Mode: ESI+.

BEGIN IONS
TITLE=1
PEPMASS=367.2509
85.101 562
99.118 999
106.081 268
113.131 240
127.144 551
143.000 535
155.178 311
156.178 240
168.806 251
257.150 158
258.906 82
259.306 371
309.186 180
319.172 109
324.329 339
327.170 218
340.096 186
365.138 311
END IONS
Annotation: Small ions: 155.178 C11H23+, 99.118 C7H15+, 85.101 C6H13+. tR 452 s.

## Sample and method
Species named by the depositors: Homo sapiens
Instrument: maXis
Method: UPLC-Q-TOF maXis positive mode
Material: personal beauty product
Study: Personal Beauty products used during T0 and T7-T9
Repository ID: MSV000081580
